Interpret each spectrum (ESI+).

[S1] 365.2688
55.0547 55 C4H7+
57.0702 40 C4H9+
59.0488 29 C3H7O+
69.0703 41 C5H9+
83.0854 67 C6H11+
84.0894 30
93.0697 37 C7H9+
95.0847 76 C7H11+
105.0695 58 C8H9+
109.0636 42
121.0993 100
131.0854 43 C10H11+
147.1173 29 C11H15+
151.0750 37 C9H11O2+
ID: Composition C22H37O4+; not identified further. (p = 0.91). Eluted at 5.7 min.
Ranked candidates: misoprostol, CCCCC(C)(O)CC=CC1C(O)CC(=O)C1CCCCCCC(=O)OC as [M+H-H2O]+: 0.19; CC(=O)OCC1(C2CO2)CCC2C(C)(CCC3C(C)(C)CCCC32C)O1 as [M+H]+: 0.05; not listed: 0.76

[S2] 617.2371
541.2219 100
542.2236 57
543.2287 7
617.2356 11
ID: Ranked ion formulas (unconfirmed): C27H41N2O12S+ (83% of fragment height). Eluted at 5.7 min.

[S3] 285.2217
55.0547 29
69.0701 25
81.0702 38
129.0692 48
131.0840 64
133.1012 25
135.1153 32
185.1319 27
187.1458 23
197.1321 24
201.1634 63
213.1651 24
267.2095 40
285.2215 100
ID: Composition C20H29O+; not identified further. Eluted at 5.8 min.

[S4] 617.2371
55.0555 80
93.0326 74 C6H5O+
104.0423 64
137.0779 53
138.0922 67 C8H12NO+
142.9378 55
162.9972 73
164.9193 100
239.0860 86 C19H11+
241.0903 58 C7H14N4NaO4+
275.0472 62
499.3604 81
500.2107 53 C33H28N2O3+•
551.1744 52
ID: Ion formula probably C34H34N4NaO6+. Another ion of the same compound would help confirm this. (p = 0.70). Eluted at 5.7 min.

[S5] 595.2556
434.2087 13
435.2205 12 C30H29NO2+•
436.2216 9 C25H30N3O4+
462.2039 13
463.2107 9
507.2032 8 C30H27N4O4+
507.2376 29 C31H31N4O3+
508.2415 14
535.2328 100 C32H31N4O4+
536.2363 63
537.2407 19
567.2613 11 C33H35N4O5+
568.2615 12
595.2559 57 precursor
ID: Ion formula probably C34H35N4O6+. A better scan would help confirm this. (p = 0.80). Eluted at 5.8 min.
Ranked candidates for C34H34N4O6 [M+H]+: CC(=O)C1=C(C)C2=NC1=Cc1[nH]c(c(=C(C)O)c1C)=CC1=NC(=CC3=NC(=C2)C(C)=C3CCC(=O)O)C(CCC(=O)O)=C1C: 0.13; C=C(O)c1c(C)c2[nH]c1=CC1=C(C)C(=C(C)O)C(=N1)C=C1N=C(C=C3N=C(C=2)C(C)=C3CCC(=O)O)C(CCC(=O)O)=C1C: 0.11; C=CC1=C(C)C(=O)N2CCc3c([nH]c(C=c4[nH]c5c(c4CCC(=O)O)CCC4=C(CC)C(=O)N=C4C=5)c3CCC(=O)O)C=C12: 0.07; CC(=O)C1=C(C)C2=NC1=CC1=C(C)C(=C(C)O)C(=N1)C=C1N=C(C=c3[nH]c(c(C)c3CCC(=O)O)=C2)C(CCC(=O)O)=C1C: 0.05; not listed: 0.64

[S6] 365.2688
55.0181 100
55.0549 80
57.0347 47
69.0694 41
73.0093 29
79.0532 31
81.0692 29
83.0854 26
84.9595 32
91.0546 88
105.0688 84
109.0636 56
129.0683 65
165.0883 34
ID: Composition C22H37O4+; not identified further. Eluted at 5.7 min.

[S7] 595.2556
147.1169 1 C11H15+
170.1950 2
186.0951 2
188.0671 1 C6H10N3O4+
302.2497 1
335.0844 1
384.3512 1
485.3522 2
517.2252 2 C32H29N4O3+
519.2292 2 C33H31N2O4+
535.2366 8 C32H31N4O4+
536.2414 2
567.2616 2 C33H35N4O5+
595.2554 100 precursor
ID: Ion formula probably C34H35N4O6+. (p = 0.57). Eluted at 5.8 min.
Ranked candidates for C34H34N4O6 [M+H]+: C=CC1=C(C)C(=O)N2CCc3c([nH]c(C=c4[nH]c5c(c4CCC(=O)O)CCC4=C(CC)C(=O)N=C4C=5)c3CCC(=O)O)C=C12: 0.13; C=C(O)c1c(C)c2[nH]c1=CC1=C(C)C(=C(C)O)C(=N1)C=C1N=C(C=C3N=C(C=2)C(C)=C3CCC(=O)O)C(CCC(=O)O)=C1C: 0.03; not listed: 0.84

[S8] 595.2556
449.1937 1
462.2065 1 C31H28NO3+
507.2381 1 C31H31N4O3+
535.2332 4 C32H31N4O4+
536.2372 1
567.2582 1 C33H35N4O5+
595.2556 100 precursor
ID: Ion formula probably C34H35N4O6+. A better scan would help confirm this. (p = 0.80). Eluted at 5.7 min.
Ranked candidates for C34H34N4O6 [M+H]+: CC(=O)C1=C(C)C2=NC1=Cc1[nH]c(c(=C(C)O)c1C)=CC1=NC(=CC3=NC(=C2)C(C)=C3CCC(=O)O)C(CCC(=O)O)=C1C: 0.13; C=C(O)c1c(C)c2[nH]c1=CC1=C(C)C(=C(C)O)C(=N1)C=C1N=C(C=C3N=C(C=2)C(C)=C3CCC(=O)O)C(CCC(=O)O)=C1C: 0.11; C=CC1=C(C)C(=O)N2CCc3c([nH]c(C=c4[nH]c5c(c4CCC(=O)O)CCC4=C(CC)C(=O)N=C4C=5)c3CCC(=O)O)C=C12: 0.07; CC(=O)C1=C(C)C2=NC1=CC1=C(C)C(=C(C)O)C(=N1)C=C1N=C(C=c3[nH]c(c(C)c3CCC(=O)O)=C2)C(CCC(=O)O)=C1C: 0.05; not listed: 0.64

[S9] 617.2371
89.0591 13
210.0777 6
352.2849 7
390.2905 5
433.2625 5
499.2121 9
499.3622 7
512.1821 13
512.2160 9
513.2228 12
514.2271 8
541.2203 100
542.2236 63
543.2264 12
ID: Ion formula probably C34H34N4NaO6+. Another ion of the same compound would help confirm this. (p = 0.66). Eluted at 5.7 min.

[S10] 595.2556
434.2139 11
435.2179 14
462.2079 13 C31H28NO3+
463.2139 23 C29H27N4O2+
507.2360 14
508.2431 15
517.2192 14 C29H31N3O6+•
518.2297 10
535.2344 100 C32H31N4O4+
536.2380 58
563.2274 10 C33H31N4O5+
567.2603 15 C33H35N4O5+
568.2608 11
595.2573 53 precursor
ID: Ion formula probably C34H35N4O6+. (p = 0.81). Eluted at 5.8 min.
Ranked candidates for C34H34N4O6 [M+H]+: CC(=O)C1=C(C)C2=NC1=Cc1[nH]c(c(=C(C)O)c1C)=CC1=NC(=CC3=NC(=C2)C(C)=C3CCC(=O)O)C(CCC(=O)O)=C1C: 0.18; C=C(O)c1c(C)c2[nH]c1=CC1=C(C)C(=C(C)O)C(=N1)C=C1N=C(C=C3N=C(C=2)C(C)=C3CCC(=O)O)C(CCC(=O)O)=C1C: 0.16; C=CC1=C(C)C(=O)N2CCc3c([nH]c(C=c4[nH]c5c(c4CCC(=O)O)CCC4=C(CC)C(=O)N=C4C=5)c3CCC(=O)O)C=C12: 0.10; CC(=O)C1=C(C)C2=NC1=CC1=C(C)C(=C(C)O)C(=N1)C=C1N=C(C=c3[nH]c(c(C)c3CCC(=O)O)=C2)C(CCC(=O)O)=C1C: 0.06; not listed: 0.50

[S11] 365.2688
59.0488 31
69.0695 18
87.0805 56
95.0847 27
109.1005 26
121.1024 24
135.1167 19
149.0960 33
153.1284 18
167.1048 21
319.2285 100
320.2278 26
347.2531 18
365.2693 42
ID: Composition C22H37O4+; not identified further. Eluted at 5.7 min.

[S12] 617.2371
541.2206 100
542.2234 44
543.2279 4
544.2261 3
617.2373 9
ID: Ion formula probably C34H34N4NaO6+. Another ion of the same compound would help confirm this. (p = 0.75). Eluted at 5.7 min.

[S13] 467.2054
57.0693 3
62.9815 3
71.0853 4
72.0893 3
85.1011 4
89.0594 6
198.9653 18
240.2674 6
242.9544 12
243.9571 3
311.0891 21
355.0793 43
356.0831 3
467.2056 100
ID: By mass alone: 89.0594 C4H9O2+, 85.1011 C6H13+, 71.0853 C5H11+, 57.0693 C4H9+. Eluted at 5.7 min.

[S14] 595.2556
109.1003 1 C8H13+
126.0221 1
219.1032 1
435.2147 1
507.2068 1
507.2330 1
508.2022 1
508.2383 1
535.2354 7 C32H31N4O4+
536.2300 1 C33H32N2O5+•
537.2383 1
551.3177 1
567.2559 2
595.2559 100 precursor
ID: Ion formula probably C34H35N4O6+. A better scan would help confirm this. (p = 0.80). Eluted at 5.8 min.
Ranked candidates for C34H34N4O6 [M+H]+: CC(=O)C1=C(C)C2=NC1=Cc1[nH]c(c(=C(C)O)c1C)=CC1=NC(=CC3=NC(=C2)C(C)=C3CCC(=O)O)C(CCC(=O)O)=C1C: 0.13; C=C(O)c1c(C)c2[nH]c1=CC1=C(C)C(=C(C)O)C(=N1)C=C1N=C(C=C3N=C(C=2)C(C)=C3CCC(=O)O)C(CCC(=O)O)=C1C: 0.11; C=CC1=C(C)C(=O)N2CCc3c([nH]c(C=c4[nH]c5c(c4CCC(=O)O)CCC4=C(CC)C(=O)N=C4C=5)c3CCC(=O)O)C=C12: 0.07; CC(=O)C1=C(C)C2=NC1=CC1=C(C)C(=C(C)O)C(=N1)C=C1N=C(C=c3[nH]c(c(C)c3CCC(=O)O)=C2)C(CCC(=O)O)=C1C: 0.05; not listed: 0.64

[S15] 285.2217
55.0547 38 C4H7+
67.0539 41 C5H7+
77.0382 36 C6H5+
79.0537 60 C6H7+
91.0543 100 C7H7+
92.0583 31
115.0538 35 C9H7+
117.0697 50 C9H9+
128.0619 72 C10H8+•
129.0690 32 C10H9+
131.0838 40
141.0699 59 C11H9+
142.0775 24 C11H10+•
155.0856 21 C12H11+
ID: Ion formula probably C20H29O+. (p = 0.89). Eluted at 5.8 min.

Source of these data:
Source: Tunicata
MS platform: 6545 Q-TOF LC/MS
Study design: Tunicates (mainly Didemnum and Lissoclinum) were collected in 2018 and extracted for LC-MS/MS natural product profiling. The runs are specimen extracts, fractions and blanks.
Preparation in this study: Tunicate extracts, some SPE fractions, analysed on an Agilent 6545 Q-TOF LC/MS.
Material: tunicate
Method: Agilent 6545 Q-TOF LC/MS
Data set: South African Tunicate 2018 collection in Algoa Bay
